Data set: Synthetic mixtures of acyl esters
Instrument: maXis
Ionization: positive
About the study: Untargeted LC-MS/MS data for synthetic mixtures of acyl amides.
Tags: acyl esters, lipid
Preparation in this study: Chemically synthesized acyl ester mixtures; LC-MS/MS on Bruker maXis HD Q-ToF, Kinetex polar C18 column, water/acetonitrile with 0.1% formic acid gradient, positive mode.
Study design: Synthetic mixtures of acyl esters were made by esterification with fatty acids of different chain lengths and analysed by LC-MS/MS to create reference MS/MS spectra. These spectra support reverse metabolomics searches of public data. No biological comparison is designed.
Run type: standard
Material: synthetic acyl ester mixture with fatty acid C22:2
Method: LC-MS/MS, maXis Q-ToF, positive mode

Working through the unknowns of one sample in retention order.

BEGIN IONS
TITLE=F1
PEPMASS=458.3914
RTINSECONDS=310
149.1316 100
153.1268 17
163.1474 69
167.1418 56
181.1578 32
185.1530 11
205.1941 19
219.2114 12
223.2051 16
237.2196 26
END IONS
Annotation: Formula: undetermined. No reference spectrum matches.

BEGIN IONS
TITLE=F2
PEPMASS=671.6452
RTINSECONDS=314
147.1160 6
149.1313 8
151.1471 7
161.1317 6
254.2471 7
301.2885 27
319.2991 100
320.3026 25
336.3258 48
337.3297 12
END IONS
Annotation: Tentative composition C44H83N2O2+. This ion alone may not settle the call. Estimated probability 0.62.

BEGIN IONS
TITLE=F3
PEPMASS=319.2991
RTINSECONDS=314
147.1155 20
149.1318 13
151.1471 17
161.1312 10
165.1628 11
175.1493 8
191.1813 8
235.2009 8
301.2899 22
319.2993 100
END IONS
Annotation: Composition C22H39O+; not identified further.

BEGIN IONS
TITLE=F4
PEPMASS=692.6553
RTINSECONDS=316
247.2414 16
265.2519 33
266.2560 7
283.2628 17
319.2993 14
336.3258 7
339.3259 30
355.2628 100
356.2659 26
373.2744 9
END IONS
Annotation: Tentative composition C44H86NO4+.

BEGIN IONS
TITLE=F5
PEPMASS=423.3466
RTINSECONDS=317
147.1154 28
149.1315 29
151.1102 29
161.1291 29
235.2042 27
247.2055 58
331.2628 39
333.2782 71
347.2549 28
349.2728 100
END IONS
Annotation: Fragment formulas: 349.2728 C22H37O3+, 247.2055 C17H27O+, 235.2042 C16H27O+. Ion C26H47O4+, likely [M+H]+ of C26H46O4; structure open. Estimated probability 0.77.

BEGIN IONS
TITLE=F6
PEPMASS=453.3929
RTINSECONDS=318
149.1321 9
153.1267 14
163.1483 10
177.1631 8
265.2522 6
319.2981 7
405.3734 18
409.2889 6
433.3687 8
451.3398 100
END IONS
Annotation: Tentative composition C28H53O4+. Much of the strong signal is not assigned to this ion.

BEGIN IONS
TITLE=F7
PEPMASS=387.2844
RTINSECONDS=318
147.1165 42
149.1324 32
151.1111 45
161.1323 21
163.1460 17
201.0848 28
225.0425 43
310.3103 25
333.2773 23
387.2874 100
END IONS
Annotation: Formula: undetermined. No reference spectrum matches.

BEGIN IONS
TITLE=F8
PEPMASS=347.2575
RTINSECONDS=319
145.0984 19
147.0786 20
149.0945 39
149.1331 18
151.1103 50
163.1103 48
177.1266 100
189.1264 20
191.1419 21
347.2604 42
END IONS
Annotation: Tentative composition C22H35O3+. A better scan would help confirm this.

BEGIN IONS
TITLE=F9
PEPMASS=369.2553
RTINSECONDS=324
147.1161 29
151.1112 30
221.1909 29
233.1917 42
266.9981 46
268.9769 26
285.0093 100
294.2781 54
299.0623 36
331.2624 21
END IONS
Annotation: Formula: undetermined. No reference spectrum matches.

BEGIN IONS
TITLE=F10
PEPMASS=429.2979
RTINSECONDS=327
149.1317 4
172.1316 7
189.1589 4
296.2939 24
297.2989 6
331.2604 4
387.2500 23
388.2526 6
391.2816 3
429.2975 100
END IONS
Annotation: Precursor loses C3H6 to 387.2500. Tentative composition C25H42NaO4+. This ion alone may not settle the call.

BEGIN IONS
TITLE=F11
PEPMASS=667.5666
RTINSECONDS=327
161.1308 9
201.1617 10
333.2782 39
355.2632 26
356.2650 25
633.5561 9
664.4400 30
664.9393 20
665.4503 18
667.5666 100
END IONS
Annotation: Composition C44H75O4+; not identified further.

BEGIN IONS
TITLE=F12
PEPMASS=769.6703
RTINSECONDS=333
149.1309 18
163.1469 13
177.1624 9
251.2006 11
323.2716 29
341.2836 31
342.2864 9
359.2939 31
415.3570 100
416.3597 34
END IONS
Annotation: Tentative composition C50H89O5+. Estimated probability 0.75.

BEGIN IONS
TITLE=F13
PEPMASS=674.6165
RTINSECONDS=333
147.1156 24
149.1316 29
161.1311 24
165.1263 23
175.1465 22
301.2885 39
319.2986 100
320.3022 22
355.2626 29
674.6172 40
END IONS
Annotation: Tentative composition C44H81O4+. Class: Fatty Acyls. What was isolated is the M+1 isotope of that ion. Estimated probability 0.83.

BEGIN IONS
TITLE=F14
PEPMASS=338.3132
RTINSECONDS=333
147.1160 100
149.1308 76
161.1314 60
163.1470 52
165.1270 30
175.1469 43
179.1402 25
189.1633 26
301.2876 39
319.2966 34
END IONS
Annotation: Tentatively the lipid FA 22:2 (C22H40O2, [M+H]+). What was isolated is the M+1 isotope of that ion. Estimated probability 0.51.

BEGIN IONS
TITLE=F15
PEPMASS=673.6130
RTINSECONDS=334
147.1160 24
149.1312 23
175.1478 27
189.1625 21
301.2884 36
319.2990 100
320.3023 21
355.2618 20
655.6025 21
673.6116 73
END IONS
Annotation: Precursor loses H2O to 655.6025. Assigned ions: 319.2990 C22H39O+, 301.2884 C22H37+. Tentative composition C44H81O4+. Class: Fatty Acyls. Estimated probability 0.85.

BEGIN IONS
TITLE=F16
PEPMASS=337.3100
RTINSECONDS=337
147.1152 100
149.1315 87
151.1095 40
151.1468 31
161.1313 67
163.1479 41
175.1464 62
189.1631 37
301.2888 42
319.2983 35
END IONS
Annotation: Precursor loses H2O to 319.2983, 2 H2O to 301.2888. Composition C22H41O2+; not identified further.

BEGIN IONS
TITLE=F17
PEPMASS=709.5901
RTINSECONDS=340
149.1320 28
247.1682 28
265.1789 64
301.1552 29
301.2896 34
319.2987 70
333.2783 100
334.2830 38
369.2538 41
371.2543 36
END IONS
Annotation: Formula: undetermined. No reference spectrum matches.

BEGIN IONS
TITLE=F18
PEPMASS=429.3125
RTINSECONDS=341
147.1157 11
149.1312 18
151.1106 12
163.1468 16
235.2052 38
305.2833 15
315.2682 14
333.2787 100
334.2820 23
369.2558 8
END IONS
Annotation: Ranked ion formulas (unconfirmed): C24H46O4P+ (65% of fragment height). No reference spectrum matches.

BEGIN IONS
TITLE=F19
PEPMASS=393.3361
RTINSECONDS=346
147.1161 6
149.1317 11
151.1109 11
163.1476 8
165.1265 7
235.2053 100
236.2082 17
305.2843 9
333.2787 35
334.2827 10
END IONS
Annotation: Tentative composition C25H45O3+. Estimated probability 0.63.

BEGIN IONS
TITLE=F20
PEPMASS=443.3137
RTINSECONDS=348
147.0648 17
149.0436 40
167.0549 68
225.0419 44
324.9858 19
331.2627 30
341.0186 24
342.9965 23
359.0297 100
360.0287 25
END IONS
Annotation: Tentative composition C26H44NaO4+. This ion alone may not settle the call. Much of the strong signal is not assigned to this ion.

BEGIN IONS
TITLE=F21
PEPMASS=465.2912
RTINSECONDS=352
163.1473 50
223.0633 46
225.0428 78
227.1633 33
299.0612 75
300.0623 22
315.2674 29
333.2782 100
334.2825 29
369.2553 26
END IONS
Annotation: Formula: undetermined. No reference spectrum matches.

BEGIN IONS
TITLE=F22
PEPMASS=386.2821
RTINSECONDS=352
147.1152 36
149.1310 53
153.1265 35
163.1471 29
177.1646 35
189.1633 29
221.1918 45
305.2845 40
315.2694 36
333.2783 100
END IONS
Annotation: Formula: undetermined. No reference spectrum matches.

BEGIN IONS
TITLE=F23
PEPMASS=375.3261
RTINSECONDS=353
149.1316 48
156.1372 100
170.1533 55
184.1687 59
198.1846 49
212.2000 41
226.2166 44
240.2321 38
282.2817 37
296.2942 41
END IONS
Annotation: Formula: undetermined. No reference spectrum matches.

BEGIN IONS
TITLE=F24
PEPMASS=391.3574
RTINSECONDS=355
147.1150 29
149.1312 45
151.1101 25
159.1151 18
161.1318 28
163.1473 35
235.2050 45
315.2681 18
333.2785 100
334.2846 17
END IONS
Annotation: Tentative composition C26H47O2+. Estimated probability 0.83.
Candidates for C26H46O2 [M+H]+, with the chance of each: [(Z)-dec-2-enyl] (12E,14Z)-hexadeca-12,14-dienoate, CC=CC=CCCCCCCCCCCC(=O)OCC=CCCCCCCC (0.14) | (2-methyl-5-prop-1-en-2-ylcyclohex-2-en-1-yl) hexadecanoate, C=C(C)C1CC=C(C)C(OC(=O)CCCCCCCCCCCCCCC)C1 (0.08) | none of these (0.78)

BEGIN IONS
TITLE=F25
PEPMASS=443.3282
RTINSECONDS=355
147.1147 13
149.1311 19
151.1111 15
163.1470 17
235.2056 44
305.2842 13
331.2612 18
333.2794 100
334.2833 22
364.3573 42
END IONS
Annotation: Formula: undetermined. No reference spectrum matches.

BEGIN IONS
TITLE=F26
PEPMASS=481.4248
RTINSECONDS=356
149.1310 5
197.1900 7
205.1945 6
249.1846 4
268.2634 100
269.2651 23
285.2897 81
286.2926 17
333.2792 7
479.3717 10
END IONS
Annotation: Composition C30H57O4+; not identified further. A better scan would help confirm this. Much of the strong signal is not assigned to this ion.

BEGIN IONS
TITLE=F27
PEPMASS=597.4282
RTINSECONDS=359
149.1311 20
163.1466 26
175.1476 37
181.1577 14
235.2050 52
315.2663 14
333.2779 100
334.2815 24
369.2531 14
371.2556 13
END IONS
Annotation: Formula: undetermined. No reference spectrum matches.

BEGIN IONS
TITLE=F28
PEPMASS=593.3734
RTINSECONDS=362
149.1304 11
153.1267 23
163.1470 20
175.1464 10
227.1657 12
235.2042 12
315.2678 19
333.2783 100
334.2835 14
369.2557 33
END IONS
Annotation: Formula: undetermined. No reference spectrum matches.

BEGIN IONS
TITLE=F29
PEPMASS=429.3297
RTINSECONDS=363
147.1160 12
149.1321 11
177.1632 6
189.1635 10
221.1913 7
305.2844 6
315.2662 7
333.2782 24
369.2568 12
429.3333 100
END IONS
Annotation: Formula: undetermined. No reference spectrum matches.

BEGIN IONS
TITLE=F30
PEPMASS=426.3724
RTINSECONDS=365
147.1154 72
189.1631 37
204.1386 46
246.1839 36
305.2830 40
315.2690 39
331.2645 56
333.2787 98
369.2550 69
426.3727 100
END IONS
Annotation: Formula: undetermined. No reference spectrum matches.

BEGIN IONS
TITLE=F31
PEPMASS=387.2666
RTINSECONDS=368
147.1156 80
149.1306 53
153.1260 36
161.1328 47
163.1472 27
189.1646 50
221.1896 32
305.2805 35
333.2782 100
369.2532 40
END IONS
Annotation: Formula: undetermined. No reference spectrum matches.

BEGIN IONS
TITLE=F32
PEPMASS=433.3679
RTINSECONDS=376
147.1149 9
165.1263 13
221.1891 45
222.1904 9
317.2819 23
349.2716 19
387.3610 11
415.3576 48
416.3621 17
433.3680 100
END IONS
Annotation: Precursor loses H2O to 415.3576, CH2O2 to 387.3610. Ion C28H49O3+, likely [M+H]+ of C28H48O3; structure open. Estimated probability 0.84.
Candidates for C28H48O3 [M+H]+, with the chance of each: CC(C)CCCC(C)C1CCC2C3CCC4CC(OC(=O)O)CCC4(C)C3CCC12C (0.06) | 12-[(1Z,3Z)-hexadeca-1,3-dienoxy]dodeca-9,11-dienoic acid, CCCCCCCCCCCCC=CC=COC=CC=CCCCCCCCC(=O)O (0.04) | none of these (0.90)

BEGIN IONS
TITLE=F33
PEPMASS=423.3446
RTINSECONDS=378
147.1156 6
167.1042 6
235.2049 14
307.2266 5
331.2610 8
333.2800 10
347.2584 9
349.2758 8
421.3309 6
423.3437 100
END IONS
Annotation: Formula: undetermined. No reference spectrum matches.

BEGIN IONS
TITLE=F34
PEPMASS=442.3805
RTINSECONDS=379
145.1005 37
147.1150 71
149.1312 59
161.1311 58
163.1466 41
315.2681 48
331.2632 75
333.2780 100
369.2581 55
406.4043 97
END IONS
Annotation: Precursor loses HCl to 406.4043. Formula: undetermined. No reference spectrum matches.
